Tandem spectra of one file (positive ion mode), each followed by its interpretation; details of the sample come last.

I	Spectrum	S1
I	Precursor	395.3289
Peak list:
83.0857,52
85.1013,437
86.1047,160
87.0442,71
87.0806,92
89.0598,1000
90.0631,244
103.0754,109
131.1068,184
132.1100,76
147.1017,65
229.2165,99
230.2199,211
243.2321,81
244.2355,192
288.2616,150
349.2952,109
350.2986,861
Small ions: 147.1017 C7H15O3+, 131.1068 C7H15O2+, 103.0754 C5H11O2+, 89.0598 C4H9O2+, 87.0806 C5H11O+, 87.0442 C4H7O2+, 85.1013 C6H13+, 83.0857 C6H11+. It comes off at 641 s.

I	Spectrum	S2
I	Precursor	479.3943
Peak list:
83.0858,42 = C6H11+
85.0766,28
85.1014,548 = C6H13+
87.0441,91 = C4H7O2+
87.0807,42 = C5H11O+
89.0598,1000
97.1013,105 = C7H13+
99.1173,53 = C7H15+
111.1170,87 = C8H15+
113.1328,25
117.0916,68 = C6H13O2+
131.1069,112 = C7H15O2+
133.0861,99
169.1949,27
177.1125,66
213.2224,67 = C14H29O+
257.2486,75 = C16H33O2+
301.2730,27
Tentatively 3,6,9,12,15,18-Hexaoxadotriacontan-1-ol, CCCCCCCCCCCCCCOCCOCCOCCOCCOCCOCCO or a related isomer (C26H54O7, [M+H]+). Confidence 0.53. It comes off at 679 s.
Chance of each structure for C26H54O7 [M+H]+: 3,6,9,12,15,18-Hexaoxadotriacontan-1-ol, CCCCCCCCCCCCCCOCCOCCOCCOCCOCCOCCO: 0.53; something else: 0.47

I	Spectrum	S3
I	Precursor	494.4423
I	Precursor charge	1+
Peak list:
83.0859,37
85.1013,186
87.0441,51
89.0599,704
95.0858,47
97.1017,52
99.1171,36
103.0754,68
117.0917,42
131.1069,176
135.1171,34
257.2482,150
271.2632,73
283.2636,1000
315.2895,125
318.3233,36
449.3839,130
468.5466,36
Losses from the precursor: C2H7N to 449.3839. Small ions: 131.1069 C7H15O2+, 103.0754 C5H11O2+, 97.1017 C7H13+, 89.0599 C4H9O2+, 87.0441 C4H7O2+, 85.1013 C6H13+. It comes off at 695 s.

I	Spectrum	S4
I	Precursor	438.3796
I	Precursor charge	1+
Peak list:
85.1013,447 = C6H13+
87.0443,98 = C4H7O2+
89.0598,1000
95.0861,43 = C7H11+
97.1014,46 = C7H13+
99.1171,44 = C7H15+
101.0598,378 = C5H9O2+
103.0754,230 = C5H11O2+
111.1169,38
131.1068,50 = C7H15O2+
133.0862,346
147.1020,101 = C7H15O3+
151.0970,38
177.1125,64
195.1229,53 = C8H19O5+
239.1494,287 = C10H23O6+
420.3337,63
421.3508,52
Ion C23H52NO6+, likely [M+NH4]+ of C23H48O6; structure open. This scan alone may not settle the call. Confidence 0.80. It comes off at 698 s.
Chance of each structure for C23H48O6 [M+NH4]+: 2-[2-[2-[2-(2-tridecoxyethoxy)ethoxy]ethoxy]ethoxy]ethanol, CCCCCCCCCCCCCOCCOCCOCCOCCOCCO: 0.21; something else: 0.79

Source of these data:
Source given for the study: environmental samples
Instrument: Q Exactive
Study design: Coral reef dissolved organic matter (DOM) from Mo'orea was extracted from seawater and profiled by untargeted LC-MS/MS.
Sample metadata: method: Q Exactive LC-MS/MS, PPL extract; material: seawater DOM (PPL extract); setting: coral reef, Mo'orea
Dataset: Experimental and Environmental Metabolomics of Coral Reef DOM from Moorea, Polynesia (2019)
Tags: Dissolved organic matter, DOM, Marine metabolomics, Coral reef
